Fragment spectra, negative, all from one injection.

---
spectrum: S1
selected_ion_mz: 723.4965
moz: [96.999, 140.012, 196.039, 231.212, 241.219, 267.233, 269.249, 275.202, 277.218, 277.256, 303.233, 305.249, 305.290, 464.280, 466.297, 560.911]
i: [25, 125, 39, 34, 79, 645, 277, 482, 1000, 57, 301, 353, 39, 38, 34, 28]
label: [null, "C6H4O4-•", null, null, null, "C17H31O2-", "C17H33O2-", "C18H27O2-", "C18H29O2-", null, "C20H31O2-", "C20H33O2-", null, null, null, null]
Result: [M-H]- of C41H73O8P; a weak lead is CCC=CCC=CCC=CCCCCCCCC(=O)OC(COC(=O)CCCCCCCC=CCCCCCCCCC)COP(=O)(O)OC or something close to it. Likely class: Glycerophospholipids. tR 603 s. CE 30.
Structure candidates for C41H73O8P [M-H]-, most likely first: CCC=CCC=CCC=CCCCCCCCCCC(=O)OC(COC(=O)CCCCCCCC=CCCCCCCC)COP(=O)(O)OC 0.22; CCC=CCC=CCC=CCCCCCCCC(=O)OC(COC(=O)CCCCCCCC=CCCCCCCCCC)COP(=O)(O)OC 0.18; CCC=CCC=CCC=CCCCCCCCC(=O)OC(COC(=O)CCCCCCCC=CCCCCCCCC)COP(=O)(O)OCC 0.06; other 0.54

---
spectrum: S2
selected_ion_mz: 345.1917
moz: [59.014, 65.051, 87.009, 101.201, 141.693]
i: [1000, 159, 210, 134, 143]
label: ["C2H3O2-", null, "C3H3O3-", null, null]
Result: Best ion formula, uncertain: C17H29O7-. The spectrum may be mixed. tR 615 s. CE 30.

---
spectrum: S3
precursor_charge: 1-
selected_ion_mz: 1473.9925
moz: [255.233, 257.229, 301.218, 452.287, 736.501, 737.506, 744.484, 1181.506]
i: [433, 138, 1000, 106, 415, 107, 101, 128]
label: ["C16H31O2-", null, null, "C21H42NO9-", null, null, null, null]
Result: Tentatively the lipid PE 36:5 (C41H72NO8P, [2M-H]-). Another ion of the same compound would help confirm this. tR 606 s. CE 30.

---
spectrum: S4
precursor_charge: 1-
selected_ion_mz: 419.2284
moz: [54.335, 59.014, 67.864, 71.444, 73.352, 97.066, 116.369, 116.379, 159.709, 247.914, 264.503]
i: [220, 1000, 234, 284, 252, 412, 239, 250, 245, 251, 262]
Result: Best ion formula, uncertain: C20H35O9-. Some main peaks are unassigned, so the spectrum may be mixed. tR 618 s. CE 30.

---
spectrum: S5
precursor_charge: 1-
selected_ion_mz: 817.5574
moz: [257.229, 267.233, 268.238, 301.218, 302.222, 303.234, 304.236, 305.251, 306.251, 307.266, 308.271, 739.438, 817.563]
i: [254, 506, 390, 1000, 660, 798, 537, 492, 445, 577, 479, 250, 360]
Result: The ion is C47H79NO8P-. The selected precursor is its M+1 isotope peak. tR 618 s. CE 30.

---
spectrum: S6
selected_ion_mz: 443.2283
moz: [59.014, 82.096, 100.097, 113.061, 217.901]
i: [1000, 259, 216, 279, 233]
label: ["C2H3O2-", null, null, "C6H9O2-", null]
Result: Best ion formula, uncertain: C22H35O9-. Another ion of the same compound would help confirm this. The spectrum may be mixed. tR 618 s. CE 30.

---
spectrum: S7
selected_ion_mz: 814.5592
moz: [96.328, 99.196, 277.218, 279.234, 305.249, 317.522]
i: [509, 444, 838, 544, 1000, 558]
label: [null, null, "C18H29O2-", null, "C20H33O2-", null]
Result: Best ion formula, uncertain: C44H81NO10P-. tR 622 s. CE 30.

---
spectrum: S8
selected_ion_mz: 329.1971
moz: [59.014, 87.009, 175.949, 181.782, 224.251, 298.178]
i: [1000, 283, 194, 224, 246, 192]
label: ["C2H3O2-", "C3H3O3-", null, null, null, "C16H26O5-•"]
Result: The ion is C17H29O6-. This scan alone may not settle the call. The spectrum may be mixed. tR 612 s. CE 30.

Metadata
Species: Caenorhabditis elegans
Acquired on: Thermo Orbitrap ID-X Tribrid
Sample: genotype: wild type; time: day 1 adult; material: whole worms (day 1 adults); medium: NGM plates with OP50, 51 mM NaCl; method: negative mode lipidomics, C18; chromatography: Reversed phase; Thermo Accucore Vanquish C18+ UHPLC (100 x 2.1mm, 1.5um)
Data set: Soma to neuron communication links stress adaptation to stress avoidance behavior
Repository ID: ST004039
